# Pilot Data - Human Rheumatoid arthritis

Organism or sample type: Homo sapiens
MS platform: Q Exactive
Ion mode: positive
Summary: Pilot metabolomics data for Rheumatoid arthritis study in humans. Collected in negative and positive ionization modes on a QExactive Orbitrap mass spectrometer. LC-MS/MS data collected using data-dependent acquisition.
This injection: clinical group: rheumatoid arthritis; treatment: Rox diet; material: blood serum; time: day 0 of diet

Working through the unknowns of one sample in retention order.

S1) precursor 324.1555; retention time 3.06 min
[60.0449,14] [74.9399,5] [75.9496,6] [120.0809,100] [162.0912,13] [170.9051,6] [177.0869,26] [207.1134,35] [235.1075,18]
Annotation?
Main product ions: 207.1134 C11H15N2O2+, 120.0809 C8H10N+. Likely Phe-Ser-Ala, CC(NC(=O)C(CO)NC(=O)C(N)Cc1ccccc1)C(=O)O or a close isomer (C15H21N3O5, [M+H]+).
Ranked candidates for C15H21N3O5 [M+H]+: Phe-Ser-Ala, CC(NC(=O)C(CO)NC(=O)C(N)Cc1ccccc1)C(=O)O 0.72; other 0.28

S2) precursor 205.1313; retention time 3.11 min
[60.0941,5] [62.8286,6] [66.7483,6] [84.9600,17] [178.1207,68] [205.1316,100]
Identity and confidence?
Tentative composition C10H18N2NaO+. A better scan would help confirm this.

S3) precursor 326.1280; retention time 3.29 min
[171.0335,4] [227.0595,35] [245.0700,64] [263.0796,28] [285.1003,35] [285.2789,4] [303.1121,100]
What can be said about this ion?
Likely metal adduct ion.

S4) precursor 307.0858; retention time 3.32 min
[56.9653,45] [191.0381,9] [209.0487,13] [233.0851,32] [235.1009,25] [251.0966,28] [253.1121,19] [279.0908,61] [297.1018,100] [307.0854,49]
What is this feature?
Reads as calcium adduct ion (CaC14H19O5+).

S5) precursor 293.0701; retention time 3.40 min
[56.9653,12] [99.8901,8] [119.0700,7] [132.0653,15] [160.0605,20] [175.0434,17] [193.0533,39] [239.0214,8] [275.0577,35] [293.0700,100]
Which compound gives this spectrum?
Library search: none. No formula scored well. Low-mass fragments fit 119.0700 C5H11O3+.

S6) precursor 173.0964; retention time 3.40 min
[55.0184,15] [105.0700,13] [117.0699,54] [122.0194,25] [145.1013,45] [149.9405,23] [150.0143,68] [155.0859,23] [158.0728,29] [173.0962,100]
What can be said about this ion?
Assigned ions: 155.0859 C12H11+, 145.1013 C11H13+, 117.0699 C9H9+, 55.0184 C3H3O+. The ion is C12H13O+. May be an in-source fragment.

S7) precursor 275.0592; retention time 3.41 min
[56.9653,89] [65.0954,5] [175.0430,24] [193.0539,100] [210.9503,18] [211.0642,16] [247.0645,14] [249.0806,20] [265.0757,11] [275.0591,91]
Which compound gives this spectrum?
Reads as calcium adduct ion (CaC13H15O4+).

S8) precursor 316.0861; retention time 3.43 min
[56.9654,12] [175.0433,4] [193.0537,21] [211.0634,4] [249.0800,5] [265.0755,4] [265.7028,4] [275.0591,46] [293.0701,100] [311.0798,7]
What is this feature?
Reads as calcium adduct ion (CaC15H18NO4+).

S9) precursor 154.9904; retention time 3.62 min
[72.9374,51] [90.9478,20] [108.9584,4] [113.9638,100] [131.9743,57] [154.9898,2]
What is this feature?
Likely inorganic or metal-containing ion.

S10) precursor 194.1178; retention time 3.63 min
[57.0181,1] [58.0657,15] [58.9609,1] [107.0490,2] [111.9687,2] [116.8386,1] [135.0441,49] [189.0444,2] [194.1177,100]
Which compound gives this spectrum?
Fragment formulas: 135.0441 C8H7O2+, 58.0657 C3H8N+. [M]+ of C11H16NO2; best candidate, uncertain: (4-carboxyphenyl)methyl-trimethylazanium, C[N+](C)(C)Cc1ccc(C(=O)O)cc1.
Ranked candidates for C11H16NO2 [M]+: (4-carboxyphenyl)methyl-trimethylazanium, C[N+](C)(C)Cc1ccc(C(=O)O)cc1 0.58; (3-carboxyphenyl)methyl-trimethylazanium, C[N+](C)(C)Cc1cccc(C(=O)O)c1 0.06; other 0.36

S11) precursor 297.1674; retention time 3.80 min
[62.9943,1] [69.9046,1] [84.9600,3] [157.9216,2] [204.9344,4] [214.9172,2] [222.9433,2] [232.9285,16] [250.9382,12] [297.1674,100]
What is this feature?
Likely inorganic or metal-containing ion.

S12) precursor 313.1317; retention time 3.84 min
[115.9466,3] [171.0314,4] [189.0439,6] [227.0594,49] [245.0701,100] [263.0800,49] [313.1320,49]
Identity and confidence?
Likely metal adduct ion.

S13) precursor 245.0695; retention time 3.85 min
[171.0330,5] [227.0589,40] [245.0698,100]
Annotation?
Likely metal adduct ion. A better scan would help confirm this.

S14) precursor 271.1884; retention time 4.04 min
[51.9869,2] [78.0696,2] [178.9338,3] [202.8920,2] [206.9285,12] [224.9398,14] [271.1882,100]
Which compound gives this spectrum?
Likely inorganic or metal-containing ion.

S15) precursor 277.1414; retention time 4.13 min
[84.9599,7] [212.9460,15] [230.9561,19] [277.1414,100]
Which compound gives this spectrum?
The ion is C14H22NaO4+. Another ion of the same compound would help confirm this.

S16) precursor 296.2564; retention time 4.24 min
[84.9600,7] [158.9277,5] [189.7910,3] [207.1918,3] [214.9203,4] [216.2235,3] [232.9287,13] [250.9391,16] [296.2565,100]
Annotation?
Likely inorganic or metal-containing ion. A better scan would help confirm this.

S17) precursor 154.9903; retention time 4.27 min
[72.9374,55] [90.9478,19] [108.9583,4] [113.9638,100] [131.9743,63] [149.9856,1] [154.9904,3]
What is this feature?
Likely inorganic or metal-containing ion.

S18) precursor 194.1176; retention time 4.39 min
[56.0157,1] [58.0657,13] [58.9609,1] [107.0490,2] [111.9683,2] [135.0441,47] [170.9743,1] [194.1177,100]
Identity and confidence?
Assigned ions: 135.0441 C8H7O2+, 58.0657 C3H8N+. [M]+ of C11H16NO2; best candidate, uncertain: (4-carboxyphenyl)methyl-trimethylazanium, C[N+](C)(C)Cc1ccc(C(=O)O)cc1.
Ranked candidates for C11H16NO2 [M]+: (4-carboxyphenyl)methyl-trimethylazanium, C[N+](C)(C)Cc1ccc(C(=O)O)cc1 0.58; (3-carboxyphenyl)methyl-trimethylazanium, C[N+](C)(C)Cc1cccc(C(=O)O)c1 0.06; other 0.36

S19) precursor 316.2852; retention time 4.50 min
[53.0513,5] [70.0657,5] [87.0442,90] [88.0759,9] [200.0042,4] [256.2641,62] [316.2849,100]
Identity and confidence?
Fragment formulas: 256.2641 C16H34NO+, 88.0759 C4H10NO+, 87.0442 C4H7O2+, 70.0657 C4H8N+. [M+H]+ of C18H37NO3; a weak lead is 2-[dodecyl(2-hydroxyethyl)amino]ethyl acetate, CCCCCCCCCCCCN(CCO)CCOC(C)=O or something close to it.
Ranked candidates for C18H37NO3 [M+H]+: 2-[dodecyl(2-hydroxyethyl)amino]ethyl acetate, CCCCCCCCCCCCN(CCO)CCOC(C)=O 0.58; other 0.42

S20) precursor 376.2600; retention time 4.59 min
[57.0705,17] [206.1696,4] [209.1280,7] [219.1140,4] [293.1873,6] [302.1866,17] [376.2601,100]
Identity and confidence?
Peaks explained: 302.1866 C17H24N3O2+, 293.1873 C16H25N2O3+, 209.1280 C11H17N2O2+, 57.0705 C4H9+. Likely CC(C)(C)C(=O)Nc1cc(NC(=O)C(C)(C)C)cc(NC(=O)C(C)(C)C)c1 (C21H33N3O3, [M+H]+).
Ranked candidates for C21H33N3O3 [M+H]+: CC(C)(C)C(=O)Nc1cc(NC(=O)C(C)(C)C)cc(NC(=O)C(C)(C)C)c1 0.71; other 0.29

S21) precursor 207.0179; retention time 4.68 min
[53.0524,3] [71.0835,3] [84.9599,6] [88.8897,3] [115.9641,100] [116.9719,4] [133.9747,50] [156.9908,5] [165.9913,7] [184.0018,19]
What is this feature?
Likely inorganic or metal-containing ion. A better scan would help confirm this.

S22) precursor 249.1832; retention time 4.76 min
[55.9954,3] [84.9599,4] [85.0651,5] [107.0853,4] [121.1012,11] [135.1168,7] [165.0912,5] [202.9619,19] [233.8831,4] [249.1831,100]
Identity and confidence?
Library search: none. No formula scored well. Low-mass fragments fit 135.1168 C10H15+, 121.1012 C9H13+, 85.0651 C5H9O+.

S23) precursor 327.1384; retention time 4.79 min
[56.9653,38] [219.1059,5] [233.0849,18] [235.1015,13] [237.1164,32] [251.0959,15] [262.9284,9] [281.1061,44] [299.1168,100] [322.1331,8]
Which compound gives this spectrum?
Reads as calcium adduct ion (CaC17H23N2O2+).

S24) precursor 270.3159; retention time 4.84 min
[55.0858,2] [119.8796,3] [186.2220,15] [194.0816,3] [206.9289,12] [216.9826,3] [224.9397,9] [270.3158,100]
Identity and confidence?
The ion is C18H40N+. A better scan would help confirm this.

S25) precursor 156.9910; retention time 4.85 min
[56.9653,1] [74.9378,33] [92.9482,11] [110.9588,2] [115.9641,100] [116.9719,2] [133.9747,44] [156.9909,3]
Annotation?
Likely inorganic or metal-containing ion.

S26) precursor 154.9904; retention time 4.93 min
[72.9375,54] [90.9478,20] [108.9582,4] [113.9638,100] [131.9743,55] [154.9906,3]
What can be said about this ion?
Likely inorganic or metal-containing ion.

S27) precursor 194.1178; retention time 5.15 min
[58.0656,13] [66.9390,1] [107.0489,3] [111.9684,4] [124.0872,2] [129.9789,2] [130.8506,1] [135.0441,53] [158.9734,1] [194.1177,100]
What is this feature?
Main product ions: 135.0441 C8H7O2+, 107.0489 C7H7O+, 58.0656 C3H8N+. [M]+ of C11H16NO2; best candidate, uncertain: (4-carboxyphenyl)methyl-trimethylazanium, C[N+](C)(C)Cc1ccc(C(=O)O)cc1.
Ranked candidates for C11H16NO2 [M]+: (4-carboxyphenyl)methyl-trimethylazanium, C[N+](C)(C)Cc1ccc(C(=O)O)cc1 0.58; (3-carboxyphenyl)methyl-trimethylazanium, C[N+](C)(C)Cc1cccc(C(=O)O)c1 0.06; other 0.36

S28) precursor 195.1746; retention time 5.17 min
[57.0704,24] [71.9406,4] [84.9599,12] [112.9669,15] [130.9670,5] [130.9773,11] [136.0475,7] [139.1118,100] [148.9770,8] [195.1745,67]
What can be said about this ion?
Fragment formulas: 139.1118 C9H15O+, 57.0704 C4H9+. Likely formula C13H22O ([M+H]+, ion C13H23O+).

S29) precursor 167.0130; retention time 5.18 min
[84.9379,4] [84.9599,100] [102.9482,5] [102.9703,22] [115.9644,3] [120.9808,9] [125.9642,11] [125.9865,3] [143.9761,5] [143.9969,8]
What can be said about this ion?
Likely inorganic or metal-containing ion.

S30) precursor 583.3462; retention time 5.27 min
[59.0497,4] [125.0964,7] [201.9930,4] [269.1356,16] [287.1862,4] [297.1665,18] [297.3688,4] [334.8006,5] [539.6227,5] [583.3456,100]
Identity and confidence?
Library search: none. No formula scored well. Low-mass fragments fit 125.0964 C8H13O+, 59.0497 C3H7O+.

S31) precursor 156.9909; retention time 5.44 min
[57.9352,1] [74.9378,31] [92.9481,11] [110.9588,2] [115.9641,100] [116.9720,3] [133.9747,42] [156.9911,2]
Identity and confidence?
Likely inorganic or metal-containing ion.

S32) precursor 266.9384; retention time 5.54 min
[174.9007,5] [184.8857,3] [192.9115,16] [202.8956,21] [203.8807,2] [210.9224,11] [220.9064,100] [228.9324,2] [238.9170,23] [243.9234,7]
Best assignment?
Likely inorganic or metal-containing ion.

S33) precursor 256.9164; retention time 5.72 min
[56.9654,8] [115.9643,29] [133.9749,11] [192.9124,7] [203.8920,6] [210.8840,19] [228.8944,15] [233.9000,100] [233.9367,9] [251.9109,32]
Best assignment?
Likely inorganic or metal-containing ion.

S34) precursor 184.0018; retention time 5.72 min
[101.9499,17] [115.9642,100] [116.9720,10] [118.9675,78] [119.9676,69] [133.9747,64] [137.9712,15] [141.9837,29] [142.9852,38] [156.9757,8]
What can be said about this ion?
Likely inorganic or metal-containing ion.
